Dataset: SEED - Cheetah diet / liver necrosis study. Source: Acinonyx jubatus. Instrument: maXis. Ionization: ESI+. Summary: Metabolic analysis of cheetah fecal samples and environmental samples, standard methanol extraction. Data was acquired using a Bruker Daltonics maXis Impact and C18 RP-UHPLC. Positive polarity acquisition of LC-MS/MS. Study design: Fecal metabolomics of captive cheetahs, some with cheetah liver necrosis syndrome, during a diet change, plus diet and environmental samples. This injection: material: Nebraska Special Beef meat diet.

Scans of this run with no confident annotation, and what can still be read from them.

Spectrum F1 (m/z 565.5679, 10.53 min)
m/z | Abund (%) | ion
281.2957 | 13 | C18H37N2+
282.2805 | 100 | 
283.2846 | 15 | 
299.3044 | 17 | C18H39N2O+
300.3076 | 5 | 
309.3263 | 14 | C20H41N2+
310.3099 | 91 | C20H40NO+
311.3102 | 14 | 
312.3260 | 5 | C20H42NO+
327.3371 | 19 | C20H43N2O+
565.5663 | 6 | C36H73N2O2+ precursor
-> The ion is C36H73N2O2+.

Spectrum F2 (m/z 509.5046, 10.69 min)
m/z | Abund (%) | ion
226.2161 | 13 | C14H28NO+
253.2635 | 14 | C16H33N2+
254.2480 | 100 | C16H32NO+
255.2514 | 21 | 
271.2736 | 14 | C16H35N2O+
281.2952 | 14 | C18H37N2+
282.2795 | 92 | C18H36NO+
283.2834 | 20 | 
299.3055 | 13 | C18H39N2O+
300.3080 | 5 | 
310.3119 | 16 | 
311.3183 | 6 | 
509.5027 | 5 | C32H65N2O2+ precursor
-> Tentatively N-[2-(tetradecanoylamino)ethyl]hexadecanamide, CCCCCCCCCCCCCCCC(=O)NCCNC(=O)CCCCCCCCCCCCC or a related isomer (C32H64N2O2, [M+H]+).
Possible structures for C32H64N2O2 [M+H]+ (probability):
- N-[2-(tetradecanoylamino)ethyl]hexadecanamide, CCCCCCCCCCCCCCCC(=O)NCCNC(=O)CCCCCCCCCCCCC: 0.50
- none of these: 0.50

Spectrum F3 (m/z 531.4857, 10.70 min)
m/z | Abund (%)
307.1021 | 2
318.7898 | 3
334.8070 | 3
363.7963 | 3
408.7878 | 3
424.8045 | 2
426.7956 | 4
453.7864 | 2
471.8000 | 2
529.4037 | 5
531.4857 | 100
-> The ion is C32H64N2NaO2+. This ion alone may not settle the call.

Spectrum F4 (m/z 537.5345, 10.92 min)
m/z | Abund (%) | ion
281.2948 | 29 | C18H37N2+
282.2790 | 100 | C18H36NO+
283.2846 | 14 | 
299.3055 | 12 | C18H39N2O+
300.3077 | 8 | 
309.1047 | 7 | 
318.7885 | 4 | 
336.8033 | 12 | 
363.7887 | 21 | 
371.1576 | 5 | 
379.7895 | 4 | 
381.7993 | 10 | 
397.7935 | 4 | 
408.7858 | 10 | 
426.7958 | 6 | 
453.7812 | 8 | 
471.7922 | 5 | 
499.2775 | 5 | 
-> Tentatively N-[2-(hexadecanoylamino)ethyl]hexadecanamide, CCCCCCCCCCCCCCCC(=O)NCCNC(=O)CCCCCCCCCCCCCCC or a related isomer (C34H68N2O2, [M+H]+). Likely class: Fatty Acyls.
Possible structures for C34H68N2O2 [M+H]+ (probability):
- N-[2-(hexadecanoylamino)ethyl]hexadecanamide, CCCCCCCCCCCCCCCC(=O)NCCNC(=O)CCCCCCCCCCCCCCC: 0.65
- none of these: 0.35

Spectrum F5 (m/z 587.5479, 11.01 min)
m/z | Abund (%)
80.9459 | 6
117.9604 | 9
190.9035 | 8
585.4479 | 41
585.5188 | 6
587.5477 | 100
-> Reads as inorganic or metal-containing ion.

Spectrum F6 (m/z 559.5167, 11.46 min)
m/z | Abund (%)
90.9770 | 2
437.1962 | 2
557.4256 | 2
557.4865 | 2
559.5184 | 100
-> The ion is C34H68N2NaO2+. This ion alone may not settle the call.

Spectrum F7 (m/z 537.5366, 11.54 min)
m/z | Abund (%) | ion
281.2961 | 19 | C18H37N2+
282.2799 | 100 | C18H36NO+
283.2833 | 23 | 
299.3059 | 23 | C18H39N2O+
300.3091 | 5 | 
-> Tentatively N-[2-(hexadecanoylamino)ethyl]hexadecanamide, CCCCCCCCCCCCCCCC(=O)NCCNC(=O)CCCCCCCCCCCCCCC or a related isomer (C34H68N2O2, [M+H]+). Likely class: Fatty Acyls.
Possible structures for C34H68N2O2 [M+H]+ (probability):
- N-[2-(hexadecanoylamino)ethyl]hexadecanamide, CCCCCCCCCCCCCCCC(=O)NCCNC(=O)CCCCCCCCCCCCCCC: 0.68
- none of these: 0.32

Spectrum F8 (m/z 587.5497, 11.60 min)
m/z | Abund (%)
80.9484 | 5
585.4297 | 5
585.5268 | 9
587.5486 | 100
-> Reads as inorganic or metal-containing ion. This scan alone may not settle the call.

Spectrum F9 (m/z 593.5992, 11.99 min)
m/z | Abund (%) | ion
309.3269 | 23 | C20H41N2+
310.3114 | 100 | C20H40NO+
311.3163 | 26 | 
327.3359 | 35 | C20H43N2O+
328.3411 | 9 | 
593.5981 | 6 | C38H77N2O2+ precursor
-> Likely CCCCCCCCCCCCCCCCCC(=O)NCCNC(=O)CCCCCCCCCCCCCCCCC or a close isomer (C38H76N2O2, [M+H]+). Likely class: Fatty Acyls.
Possible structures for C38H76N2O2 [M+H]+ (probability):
- CCCCCCCCCCCCCCCCCC(=O)NCCNC(=O)CCCCCCCCCCCCCCCCC: 0.75
- none of these: 0.25

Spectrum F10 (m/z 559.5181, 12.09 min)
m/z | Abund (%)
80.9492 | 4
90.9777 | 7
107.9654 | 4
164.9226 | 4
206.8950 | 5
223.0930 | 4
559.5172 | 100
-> Reads as inorganic or metal-containing ion.

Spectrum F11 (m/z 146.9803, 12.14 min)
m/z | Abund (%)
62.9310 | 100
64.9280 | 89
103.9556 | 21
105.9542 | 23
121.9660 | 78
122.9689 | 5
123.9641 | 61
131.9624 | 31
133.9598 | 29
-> Reads as inorganic or metal-containing ion.

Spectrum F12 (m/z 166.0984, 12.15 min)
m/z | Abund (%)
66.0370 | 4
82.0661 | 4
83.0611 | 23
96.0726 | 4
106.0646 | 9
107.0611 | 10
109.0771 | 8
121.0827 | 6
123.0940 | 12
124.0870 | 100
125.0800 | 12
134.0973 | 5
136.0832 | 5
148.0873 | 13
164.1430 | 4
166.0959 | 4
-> Neutral losses: H2O to 148.0873, C2H2O to 124.0870. Small ions: 124.0870 C6H10N3+, 106.0646 C7H8N+.

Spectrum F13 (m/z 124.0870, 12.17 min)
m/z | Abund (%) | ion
66.0362 | 7 | 
82.0667 | 5 | 
83.0605 | 44 | C4H7N2+
107.0613 | 17 | C6H7N2+
108.0697 | 5 | 
121.0945 | 5 | 
122.0993 | 10 | 
124.0871 | 100 | C6H10N3+ precursor
-> The ion is C6H10N3+. This scan alone may not settle the call.

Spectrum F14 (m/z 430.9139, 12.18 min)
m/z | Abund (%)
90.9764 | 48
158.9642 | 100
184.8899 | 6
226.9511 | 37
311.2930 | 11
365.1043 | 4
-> Likely salt cluster ion: C6H6O12Na7+.

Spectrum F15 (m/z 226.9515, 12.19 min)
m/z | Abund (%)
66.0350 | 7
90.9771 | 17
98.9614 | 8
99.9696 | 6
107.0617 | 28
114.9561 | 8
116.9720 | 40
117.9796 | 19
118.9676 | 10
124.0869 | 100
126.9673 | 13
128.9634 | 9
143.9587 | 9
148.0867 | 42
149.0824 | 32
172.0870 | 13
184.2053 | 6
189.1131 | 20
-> Reads as inorganic or metal-containing ion. This scan alone may not settle the call.

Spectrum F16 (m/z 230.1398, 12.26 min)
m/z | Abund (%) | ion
100.9568 | 8 | 
101.9652 | 10 | 
107.0601 | 36 | C6H7N2+
116.9516 | 11 | 
118.9671 | 37 | 
119.9732 | 12 | 
120.9648 | 9 | 
121.9703 | 6 | 
124.0873 | 65 | C6H10N3+
125.0906 | 7 | 
128.9629 | 20 | 
129.9716 | 10 | 
141.9816 | 5 | 
145.9536 | 6 | 
148.0871 | 20 | C8H10N3+
149.0827 | 24 | C7H9N4+
189.1130 | 9 | C10H13N4+
230.1396 | 100 | C12H16N5+ precursor
-> Ion formula probably C12H16N5+.

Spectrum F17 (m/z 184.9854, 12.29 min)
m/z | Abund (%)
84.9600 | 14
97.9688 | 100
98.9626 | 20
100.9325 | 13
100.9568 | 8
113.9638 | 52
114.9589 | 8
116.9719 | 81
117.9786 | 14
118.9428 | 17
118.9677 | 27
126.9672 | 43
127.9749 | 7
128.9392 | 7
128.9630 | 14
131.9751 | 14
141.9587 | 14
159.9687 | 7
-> Reads as inorganic or metal-containing ion.

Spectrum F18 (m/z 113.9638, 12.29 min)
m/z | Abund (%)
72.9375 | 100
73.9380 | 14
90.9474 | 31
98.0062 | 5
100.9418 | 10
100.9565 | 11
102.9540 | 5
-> Reads as inorganic or metal-containing ion.

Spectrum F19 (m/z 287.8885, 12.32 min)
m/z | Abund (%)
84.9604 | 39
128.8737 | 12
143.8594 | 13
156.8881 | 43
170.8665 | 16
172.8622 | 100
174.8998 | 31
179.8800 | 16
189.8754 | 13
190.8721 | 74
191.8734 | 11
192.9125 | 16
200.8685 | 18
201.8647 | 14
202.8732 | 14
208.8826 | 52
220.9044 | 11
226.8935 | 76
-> Reads as inorganic or metal-containing ion.

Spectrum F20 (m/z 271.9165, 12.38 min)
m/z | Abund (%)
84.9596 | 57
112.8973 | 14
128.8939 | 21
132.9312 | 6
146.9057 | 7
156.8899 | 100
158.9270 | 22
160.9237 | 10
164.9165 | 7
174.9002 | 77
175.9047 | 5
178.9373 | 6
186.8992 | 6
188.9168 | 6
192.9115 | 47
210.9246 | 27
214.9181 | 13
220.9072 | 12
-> Reads as inorganic or metal-containing ion.

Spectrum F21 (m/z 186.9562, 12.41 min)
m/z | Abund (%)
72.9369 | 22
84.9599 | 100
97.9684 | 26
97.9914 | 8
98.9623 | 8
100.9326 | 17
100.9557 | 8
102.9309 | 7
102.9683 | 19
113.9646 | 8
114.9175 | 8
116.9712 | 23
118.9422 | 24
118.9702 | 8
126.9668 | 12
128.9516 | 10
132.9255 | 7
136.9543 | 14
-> Reads as inorganic or metal-containing ion.

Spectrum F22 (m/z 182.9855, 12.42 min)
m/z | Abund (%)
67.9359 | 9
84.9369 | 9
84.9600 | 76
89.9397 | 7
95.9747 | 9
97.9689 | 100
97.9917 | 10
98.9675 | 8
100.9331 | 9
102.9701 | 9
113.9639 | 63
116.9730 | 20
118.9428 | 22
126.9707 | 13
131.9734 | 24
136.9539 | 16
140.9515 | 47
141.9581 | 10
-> Reads as inorganic or metal-containing ion.
